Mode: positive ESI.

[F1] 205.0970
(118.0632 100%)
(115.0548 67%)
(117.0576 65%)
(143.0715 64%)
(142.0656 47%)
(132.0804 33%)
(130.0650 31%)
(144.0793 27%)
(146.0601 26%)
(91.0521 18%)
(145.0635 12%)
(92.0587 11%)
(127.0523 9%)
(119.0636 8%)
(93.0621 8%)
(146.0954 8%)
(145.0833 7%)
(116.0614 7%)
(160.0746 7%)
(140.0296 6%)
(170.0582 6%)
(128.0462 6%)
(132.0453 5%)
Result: Ion formula C11H13N2O2+; adduct and structure open. Likely class: Indoles and derivatives. This scan alone may not settle the call. RT 139 s.
Fragment ions: 115.0548: C9H7+ (C2H6N2O2 lost); 117.0576: C8H7N+•; 130.0650: C9H8N+ (C2H5NO2 lost); 132.0804: C9H10N+ (C2H3NO2 lost); 142.0656: C10H8N+ (CH5NO2 lost); 146.0601: C9H8NO+ (C2H5NO lost); 146.0954: C10H12N+ (CHNO2 lost); 160.0746: C10H10NO+ (CH3NO lost)

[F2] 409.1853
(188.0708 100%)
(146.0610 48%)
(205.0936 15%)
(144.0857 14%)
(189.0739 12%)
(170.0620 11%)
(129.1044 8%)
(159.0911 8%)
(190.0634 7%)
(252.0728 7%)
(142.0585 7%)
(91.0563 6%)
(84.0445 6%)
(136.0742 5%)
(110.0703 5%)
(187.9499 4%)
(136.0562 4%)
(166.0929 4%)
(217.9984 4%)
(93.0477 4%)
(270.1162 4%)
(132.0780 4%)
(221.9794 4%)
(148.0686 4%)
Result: Best ion formula, uncertain: C22H25N4O4+. This scan alone may not settle the call. RT 144 s.
Fragment ions: 84.0445: C4H6NO+; 110.0703: C5H8N3+; 159.0911: C10H11N2+; 188.0708: C11H10NO2+; 205.0936: C6H13N4O4+

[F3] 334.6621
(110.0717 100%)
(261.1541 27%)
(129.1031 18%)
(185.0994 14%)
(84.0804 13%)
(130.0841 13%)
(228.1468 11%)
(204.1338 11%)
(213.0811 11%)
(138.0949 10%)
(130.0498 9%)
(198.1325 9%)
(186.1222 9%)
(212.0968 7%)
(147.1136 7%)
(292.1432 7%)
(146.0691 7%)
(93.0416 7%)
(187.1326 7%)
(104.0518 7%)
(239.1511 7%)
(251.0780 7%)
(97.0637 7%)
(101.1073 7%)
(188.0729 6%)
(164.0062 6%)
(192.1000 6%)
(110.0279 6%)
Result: Small ions: 130.0498 C5H8NO3+, 101.1073 C5H13N2+, 84.0804 C5H10N+. RT 147 s.

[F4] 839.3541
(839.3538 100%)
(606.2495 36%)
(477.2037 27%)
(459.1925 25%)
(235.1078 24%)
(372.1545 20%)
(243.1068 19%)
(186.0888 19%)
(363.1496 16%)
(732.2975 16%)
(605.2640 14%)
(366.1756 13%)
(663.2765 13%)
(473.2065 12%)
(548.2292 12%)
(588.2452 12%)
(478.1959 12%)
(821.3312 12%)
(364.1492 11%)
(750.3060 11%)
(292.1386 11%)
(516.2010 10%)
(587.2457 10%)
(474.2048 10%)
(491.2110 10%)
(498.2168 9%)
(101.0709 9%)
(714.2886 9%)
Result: Small ions: 101.0709 C4H9N2O+. RT 167 s.

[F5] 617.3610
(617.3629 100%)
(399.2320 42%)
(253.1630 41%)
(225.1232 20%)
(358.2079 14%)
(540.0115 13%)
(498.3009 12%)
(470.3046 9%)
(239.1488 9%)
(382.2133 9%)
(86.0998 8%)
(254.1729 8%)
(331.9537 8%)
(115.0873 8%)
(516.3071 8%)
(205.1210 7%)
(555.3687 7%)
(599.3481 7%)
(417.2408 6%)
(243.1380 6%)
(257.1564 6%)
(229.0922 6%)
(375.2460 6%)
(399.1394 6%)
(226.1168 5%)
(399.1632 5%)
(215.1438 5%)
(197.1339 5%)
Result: Best ion formula, uncertain: C26H49N8O9+. RT 190 s.
Fragment ions: 115.0873: C5H11N2O+; 205.1210: C11H15N3O+•; 215.1438: C15H19O+; 225.1232: C11H17N2O3+; 243.1380: C16H19O2+; 254.1729: C10H20N7O+; 257.1564: C6H21N6O5+; 375.2460: C14H31N8O4+; 399.1394: C17H23N2O9+; 417.2408: C12H33N8O8+; 599.3481: C26H47N8O8+ (H2O lost); 617.3629: C26H49N8O9+ (precursor)

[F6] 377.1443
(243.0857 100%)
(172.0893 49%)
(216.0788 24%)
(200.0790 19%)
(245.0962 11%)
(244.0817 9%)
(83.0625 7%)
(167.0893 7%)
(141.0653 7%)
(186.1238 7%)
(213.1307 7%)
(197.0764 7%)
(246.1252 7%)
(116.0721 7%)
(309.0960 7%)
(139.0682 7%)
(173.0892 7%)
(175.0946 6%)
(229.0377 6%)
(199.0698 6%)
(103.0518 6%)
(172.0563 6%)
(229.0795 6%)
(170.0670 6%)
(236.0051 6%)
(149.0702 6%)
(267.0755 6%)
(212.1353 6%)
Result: Tentatively Riboflavin, Cc1cc2nc3c(=O)[nH]c(=O)nc-3n(CC(O)C(O)C(O)CO)c2cc1C (C17H20N4O6, [M+H]+). Likely class: Pteridines and derivatives. RT 191 s.
Chance of each structure for C17H20N4O6 [M+H]+: Riboflavin, Cc1cc2nc3c(=O)[nH]c(=O)nc-3n(CC(O)C(O)C(O)CO)c2cc1C 0.58; Cc1ccc2c(nc3c(=O)[nH]c(=O)nc-3n2CC(O)C(O)C(O)CO)c1C 0.06; none of these 0.36
Fragment ions: 141.0653: C6H9N2O2+; 149.0702: C8H9N2O+; 186.1238: C8H16N3O2+; 197.0764: C5H13N2O6+; 200.0790: C8H12N2O4+•; 216.0788: C13H12O3+•; 243.0857: C11H15O6+; 244.0817: C10H14NO6+; 267.0755: C15H11N2O3+

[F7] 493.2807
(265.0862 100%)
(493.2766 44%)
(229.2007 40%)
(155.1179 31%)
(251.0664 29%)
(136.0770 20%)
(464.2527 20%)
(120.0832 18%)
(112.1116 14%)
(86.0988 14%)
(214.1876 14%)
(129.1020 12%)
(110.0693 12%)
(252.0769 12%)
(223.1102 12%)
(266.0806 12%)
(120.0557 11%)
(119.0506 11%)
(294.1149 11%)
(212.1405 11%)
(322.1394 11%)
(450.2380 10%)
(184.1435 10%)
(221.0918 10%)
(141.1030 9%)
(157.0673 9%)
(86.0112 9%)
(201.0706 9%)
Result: [M+H]+ of C28H36N4O4; a weak lead is O=C1C2c3cc(ccc3OC2c2ccc(O)cc2)C2CC(O)=NCCCN1CCCCNCCCN2 or something close to it. This scan alone may not settle the call. RT 201 s.
Chance of each structure for C28H36N4O4 [M+H]+: O=C1C2c3cc(ccc3OC2c2ccc(O)cc2)C2CC(O)=NCCCN1CCCCNCCCN2 0.31; O=C1CC2NCCCNCCCCN(CCCN1)C(=O)C=Cc1ccc(O)c(c1)Oc1ccc2cc1 0.11; O=C1CC2NCCCNCCCCN(CCCN1)C(=O)C1c3c(cccc32)OC1c1ccc(O)cc1 0.10; O=C1CC2NCCCCNCCCN(CCCN1)C(=O)C1c3cc2ccc3OC1c1ccc(O)cc1 0.05; none of these 0.43
Fragment ions: 112.1116: C7H14N+; 120.0557: C6H6N3+; 129.1020: C6H13N2O+; 141.1030: C7H13N2O+; 155.1179: C8H15N2O+; 184.1435: C9H18N3O+; 201.0706: C16H9+; 221.0918: C11H13N2O3+; 223.1102: C14H13N3+•; 252.0769: C14H10N3O2+; 265.0862: C17H13O3+; 266.0806: C16H12NO3+; 450.2380: C26H32N3O4+ (C2H5N lost); 464.2527: C27H34N3O4+ (CH3N lost); 493.2766: C28H37N4O4+ (precursor)

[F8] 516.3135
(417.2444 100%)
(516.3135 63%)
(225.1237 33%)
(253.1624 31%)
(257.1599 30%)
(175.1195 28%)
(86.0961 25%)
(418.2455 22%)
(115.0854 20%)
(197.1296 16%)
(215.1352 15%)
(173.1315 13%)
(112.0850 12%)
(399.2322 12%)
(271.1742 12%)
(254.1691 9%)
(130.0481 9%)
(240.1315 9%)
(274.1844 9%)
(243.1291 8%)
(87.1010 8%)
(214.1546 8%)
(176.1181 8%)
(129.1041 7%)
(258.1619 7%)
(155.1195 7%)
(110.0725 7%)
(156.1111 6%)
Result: C22H42N7O7+; most likely C22H41N7O7 as [M+H]+. No structure assigned. RT 203 s.
Fragment ions: 86.0961: C5H12N+; 173.1315: C13H17+; 175.1195: C6H15N4O2+; 176.1181: C10H14N3+; 214.1546: C10H20N3O2+; 225.1237: C11H17N2O3+; 243.1291: C6H19N4O6+; 253.1624: C7H21N6O4+; 257.1599: C11H21N4O3+; 271.1742: C10H21N7O2+•; 417.2444: C17H33N6O6+ (C5H9NO lost); 516.3135: C22H42N7O7+ (precursor)

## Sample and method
Species: Mus musculus
Acquired on: maXis
Method: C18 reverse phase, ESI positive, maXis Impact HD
Material: ileum
Extract: methanol-water (7:3)
Health: healthy
Treatment: gavage of Tyrosocholic acid
Background: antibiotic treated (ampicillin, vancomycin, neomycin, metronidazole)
Study: Antibiotic Mice All Tissue
